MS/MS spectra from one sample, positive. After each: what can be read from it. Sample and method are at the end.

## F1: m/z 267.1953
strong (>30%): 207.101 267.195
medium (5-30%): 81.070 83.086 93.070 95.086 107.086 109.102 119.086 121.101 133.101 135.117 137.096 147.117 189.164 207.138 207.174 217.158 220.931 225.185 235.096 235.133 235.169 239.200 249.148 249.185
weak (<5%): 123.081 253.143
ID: Neutral losses: H2O to 249.185, CO to 239.200, CH4O to 235.169, C2H4O2 to 207.174. The ion is C16H27O3+. Confidence 1.00. Retention 9.4 min.

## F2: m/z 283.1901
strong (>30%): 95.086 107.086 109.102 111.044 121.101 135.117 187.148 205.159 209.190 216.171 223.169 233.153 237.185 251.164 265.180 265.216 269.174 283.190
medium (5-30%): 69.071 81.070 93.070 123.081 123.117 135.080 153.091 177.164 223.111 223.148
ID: Neutral losses: H2O to 265.180, CH4O to 251.164, C2H4O2 to 223.169, C2H2O3 to 209.190. The ion is C16H27O4+. Confidence 0.99. Retention 9.4 min.
Candidates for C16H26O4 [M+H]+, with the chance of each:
CCCCCCCCCC1OC(=O)C(C)=C1C(=O)OC (in silico) 12%
C=C1C(=O)OC(CCCCCCCCCC)C1C(=O)O (in silico) 3%
not listed 85%

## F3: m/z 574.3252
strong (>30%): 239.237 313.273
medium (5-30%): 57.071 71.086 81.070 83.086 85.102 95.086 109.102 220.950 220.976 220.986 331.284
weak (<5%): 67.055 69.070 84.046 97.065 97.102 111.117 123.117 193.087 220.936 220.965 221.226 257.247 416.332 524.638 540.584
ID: Tentatively the lipid SQMG 16:0 (C25H48O11S, [M+NH4]+). Confidence 0.57. Retention 9.4 min.

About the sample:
Organism listed for the study: Synechococcus and Environmental
Acquired on: Q-Exactive HF
Preparation in this study: DOM extracted on PPL solid phase; LC-MS/MS on Q-Exactive HF in positive mode, data-dependent MS2.
Run details: method: Q-Exactive HF, positive mode, MS2
Project: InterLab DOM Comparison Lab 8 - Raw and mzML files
Keywords: InterLab DOM Samples
Repository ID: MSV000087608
